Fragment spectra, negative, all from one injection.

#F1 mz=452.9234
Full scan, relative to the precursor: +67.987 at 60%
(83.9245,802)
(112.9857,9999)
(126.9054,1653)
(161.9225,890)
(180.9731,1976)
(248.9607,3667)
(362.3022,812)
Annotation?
Likely inorganic or metal-containing ion. RT = 9.7 min Energy setting: 37.

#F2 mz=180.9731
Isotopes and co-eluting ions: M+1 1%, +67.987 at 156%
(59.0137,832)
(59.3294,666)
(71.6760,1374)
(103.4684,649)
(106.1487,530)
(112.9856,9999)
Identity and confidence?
Likely salt cluster ion: C3H3O6Na2-. RT = 9.6 min Energy setting: 37.

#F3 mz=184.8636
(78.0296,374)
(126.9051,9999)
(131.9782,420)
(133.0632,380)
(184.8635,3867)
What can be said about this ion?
Likely inorganic or metal-containing ion. RT = 9.6 min Energy setting: 37.

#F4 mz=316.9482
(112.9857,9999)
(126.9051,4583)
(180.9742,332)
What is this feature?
Likely salt cluster ion: C5HO6F6Na2-. The spectrum may be mixed. RT = 9.8 min Energy setting: 37.

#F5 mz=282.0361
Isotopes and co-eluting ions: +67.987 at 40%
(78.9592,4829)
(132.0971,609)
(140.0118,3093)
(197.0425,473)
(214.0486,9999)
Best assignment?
Tentatively glycerol-3-phosphoethanolamine, NCCOP(=O)(O)OCC(O)CO (C5H14NO6P, [M-H+HCOONa]-). This ion alone may not settle the call. RT = 9.9 min Energy setting: 37.
Peak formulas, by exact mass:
m/z 214.0486 C5H13NO6P- (loss of CHNaO2)
m/z 140.0118 C2H7NO4P-
m/z 78.9592 O3P-

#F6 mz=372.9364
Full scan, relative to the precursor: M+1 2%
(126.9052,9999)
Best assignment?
Likely inorganic or metal-containing ion. RT = 10.0 min Energy setting: 37.

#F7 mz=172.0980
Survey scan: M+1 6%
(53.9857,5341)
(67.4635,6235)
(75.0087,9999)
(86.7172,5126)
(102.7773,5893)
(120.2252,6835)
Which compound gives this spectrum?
Ion formula C8H14NO3-; adduct and structure open. A better scan would help confirm this. Some main peaks are unassigned, so the spectrum may be mixed. RT = 9.8 min Energy setting: 37.

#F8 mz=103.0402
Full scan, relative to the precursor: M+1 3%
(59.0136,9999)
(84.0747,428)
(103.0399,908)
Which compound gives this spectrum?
Best ion formula, uncertain: C4H7O3-. A better scan would help confirm this. RT = 9.6 min Energy setting: 37.
Peak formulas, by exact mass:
m/z 103.0399 C4H7O3- (precursor)
m/z 59.0136 C2H3O2- (loss of C2H4O)

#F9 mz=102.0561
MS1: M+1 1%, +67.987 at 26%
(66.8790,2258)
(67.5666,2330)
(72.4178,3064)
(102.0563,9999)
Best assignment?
Ion formula C4H8NO2-; adduct and structure open. Possibly formed in the source. RT = 9.9 min Energy setting: 37.

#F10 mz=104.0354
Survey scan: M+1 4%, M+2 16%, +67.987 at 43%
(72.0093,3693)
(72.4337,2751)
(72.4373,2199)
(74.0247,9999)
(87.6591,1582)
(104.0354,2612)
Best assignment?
Ion C3H6NO3-, likely [M-H]- of C3H7NO3; structure open. RT = 9.7 min Energy setting: 37.
Possible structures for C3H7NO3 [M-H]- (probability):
SERINE, NC(CO)C(=O)O, p=0.22
2,3-dihydroxypropanamide, NC(=O)C(O)CO, p=0.04
other, p=0.74
Peak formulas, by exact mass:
m/z 104.0354 C3H6NO3- (precursor)
m/z 74.0247 C2H4NO2- (loss of CH2O)
m/z 72.0093 C2H2NO2- (loss of CH4O)

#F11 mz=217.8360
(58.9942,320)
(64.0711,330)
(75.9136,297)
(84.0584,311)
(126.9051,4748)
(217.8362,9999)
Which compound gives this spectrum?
Likely inorganic or metal-containing ion. RT = 9.5 min Energy setting: 37.

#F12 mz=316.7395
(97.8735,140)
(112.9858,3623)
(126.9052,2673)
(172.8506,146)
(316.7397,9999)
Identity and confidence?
Likely inorganic or metal-containing ion. RT = 10.0 min Energy setting: 37.

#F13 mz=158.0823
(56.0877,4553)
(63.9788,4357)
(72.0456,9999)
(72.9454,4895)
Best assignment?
Ion C7H12NO3-, likely [M-H]- of C7H13NO3; structure open. Some main peaks are unassigned, so the spectrum may be mixed. RT = 9.8 min Energy setting: 37.

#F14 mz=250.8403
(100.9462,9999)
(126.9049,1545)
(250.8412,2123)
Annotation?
Likely inorganic or metal-containing ion. RT = 9.6 min Energy setting: 37.

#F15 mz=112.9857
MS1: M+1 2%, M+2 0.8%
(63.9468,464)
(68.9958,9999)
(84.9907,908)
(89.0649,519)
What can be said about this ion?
Ion C2F3O2-, likely [M-H]- of C2HF3O2; structure open. Likely class: Carboxylic acids and derivatives. A better scan would help confirm this. RT = 10.0 min Energy setting: 37.
Possible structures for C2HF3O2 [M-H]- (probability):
Trifluoroacetic acid, O=C(O)C(F)(F)F, p=0.48
2,2-difluoro-2-hydroxyacetyl fluoride, O=C(F)C(O)(F)F, p=0.10
3,3,4-trifluorodioxetane, FC1OOC1(F)F, p=0.04
other, p=0.38
Peak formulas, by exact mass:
m/z 84.9907 CF3O- (loss of CO)
m/z 68.9958 CF3- (loss of CO2)

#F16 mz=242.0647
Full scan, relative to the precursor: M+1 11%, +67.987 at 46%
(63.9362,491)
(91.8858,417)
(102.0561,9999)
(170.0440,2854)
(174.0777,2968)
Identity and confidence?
No annotation. RT = 9.9 min Energy setting: 37.

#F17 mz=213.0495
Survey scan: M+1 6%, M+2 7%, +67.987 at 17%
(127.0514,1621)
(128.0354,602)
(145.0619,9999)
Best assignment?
Ion C6H10N2NaO5-, likely [M-H+HCOONa]- of C5H10N2O3; structure open. Likely class: Carboxylic acids and derivatives. This ion alone may not settle the call. RT = 9.8 min Energy setting: 37.
Peak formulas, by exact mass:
m/z 145.0619 C5H9N2O3- (loss of CHNaO2)
m/z 128.0354 C5H6NO3- (loss of CH4NNaO2)
m/z 127.0514 C5H7N2O2- (loss of CH3NaO3)

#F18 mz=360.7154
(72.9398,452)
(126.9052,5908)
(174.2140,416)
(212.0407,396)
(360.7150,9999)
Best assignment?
Likely inorganic or metal-containing ion. RT = 9.7 min Energy setting: 37.

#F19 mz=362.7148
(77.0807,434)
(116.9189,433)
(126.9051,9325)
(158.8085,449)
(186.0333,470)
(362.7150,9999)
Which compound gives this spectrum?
Likely inorganic or metal-containing ion. RT = 9.8 min Energy setting: 37.

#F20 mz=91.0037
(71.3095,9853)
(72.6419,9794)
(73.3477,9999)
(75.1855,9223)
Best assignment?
Best ion formula, uncertain: C2H3O4-. This ion alone may not settle the call. Some main peaks are unassigned, so the spectrum may be mixed. RT = 9.8 min Energy setting: 37.

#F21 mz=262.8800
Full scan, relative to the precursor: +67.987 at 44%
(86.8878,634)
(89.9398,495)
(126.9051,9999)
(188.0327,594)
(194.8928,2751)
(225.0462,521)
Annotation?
Likely inorganic or metal-containing ion. RT = 9.7 min Energy setting: 37.

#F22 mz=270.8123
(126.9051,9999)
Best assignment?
Likely inorganic or metal-containing ion. RT = 9.5 min Energy setting: 37.

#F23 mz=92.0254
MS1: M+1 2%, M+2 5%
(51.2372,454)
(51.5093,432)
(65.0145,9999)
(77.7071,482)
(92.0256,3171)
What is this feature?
Ion C4H2N3-, likely [M-H]- of C4H3N3; structure open. Likely class: Organonitrogen compounds. A better scan would help confirm this. RT = 9.9 min Energy setting: 37.
Possible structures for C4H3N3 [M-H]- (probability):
2-(aminomethylidene)propanedinitrile, N#CC(C#N)=CN, p=0.43
2-aminobut-2-enedinitrile, N#CC=C(N)C#N, p=0.04
1H-pyrazole-4-carbonitrile, N#Cc1cn[nH]c1, p=0.03
other, p=0.50
Peak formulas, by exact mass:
m/z 92.0256 C4H2N3- (precursor)
m/z 65.0145 C3HN2- (loss of HCN)

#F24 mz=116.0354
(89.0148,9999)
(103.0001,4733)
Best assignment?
Ion formula C4H6NO3-; adduct and structure open. A better scan would help confirm this. Some main peaks are unassigned, so the spectrum may be mixed. The spectrum may be mixed. RT = 9.8 min Energy setting: 37.

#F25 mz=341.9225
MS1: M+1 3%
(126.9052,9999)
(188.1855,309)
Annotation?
Likely inorganic or metal-containing ion. RT = 9.7 min Energy setting: 37.

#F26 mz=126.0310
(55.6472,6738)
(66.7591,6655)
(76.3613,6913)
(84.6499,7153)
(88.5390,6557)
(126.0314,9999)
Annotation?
Ion formula C4H4N3O2-; adduct and structure open. A better scan would help confirm this. Some main peaks are unassigned, so the spectrum may be mixed. The spectrum may be mixed. RT = 9.7 min Energy setting: 37.

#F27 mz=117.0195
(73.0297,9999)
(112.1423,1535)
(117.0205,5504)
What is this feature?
Ion C4H5O4-, likely [M-H]- of C4H6O4; structure open. A better scan would help confirm this. The spectrum may be mixed. RT = 9.7 min Energy setting: 37.
Possible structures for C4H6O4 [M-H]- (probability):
Succinic acid, O=C(O)CCC(=O)O, p=0.32
2-(2-hydroxyoxiran-2-yl)acetic acid, O=C(O)CC1(O)CO1, p=0.10
CC(O)C(=O)C(=O)O, p=0.04
other, p=0.54
Peak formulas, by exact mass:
m/z 117.0205 C4H5O4- (precursor)
m/z 73.0297 C3H5O2- (loss of CO2)

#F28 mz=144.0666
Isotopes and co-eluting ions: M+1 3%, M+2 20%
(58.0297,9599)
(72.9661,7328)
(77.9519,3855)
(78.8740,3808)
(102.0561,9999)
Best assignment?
[M-H]- of C6H11NO3; a weak lead is 4-acetamidobutanoate, CC(=O)NCCCC(=O)O or something close to it. Likely class: Carboxylic acids and derivatives. RT = 9.8 min Energy setting: 37.
Possible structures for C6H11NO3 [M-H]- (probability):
4-acetamidobutanoate, CC(=O)NCCCC(=O)O, p=0.48
2-acetamidobutanoic acid, CCC(NC(C)=O)C(=O)O, p=0.11
other, p=0.41
Peak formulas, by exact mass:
m/z 102.0561 C4H8NO2- (loss of C2H2O)
m/z 58.0297 C2H4NO- (loss of C4H6O2)

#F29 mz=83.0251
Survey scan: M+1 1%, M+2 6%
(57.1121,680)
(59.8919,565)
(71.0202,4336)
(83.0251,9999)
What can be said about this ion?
Best ion formula, uncertain: C3H3N2O-. A better scan would help confirm this. RT = 9.6 min Energy setting: 37.

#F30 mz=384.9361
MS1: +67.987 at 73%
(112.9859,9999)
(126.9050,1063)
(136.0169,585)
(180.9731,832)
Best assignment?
Likely salt cluster ion: C6O6F9Na2-. RT = 9.9 min Energy setting: 37.

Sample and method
Organism or sample type: Mus musculus
Mass spectrometer: Thermo Q Exactive Plus Orbitrap
Preparation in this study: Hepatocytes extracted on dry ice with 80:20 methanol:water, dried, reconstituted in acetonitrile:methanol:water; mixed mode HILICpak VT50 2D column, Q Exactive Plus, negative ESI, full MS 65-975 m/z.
Material: primary hepatocytes
Genotype: wild type
Treatment: 5 mM glutamine resupply after glutamine-free medium
Time: 60 min after glutamine
Run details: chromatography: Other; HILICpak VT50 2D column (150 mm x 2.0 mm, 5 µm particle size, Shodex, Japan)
Title: GLS2KO vs WT mouse hepatocytes
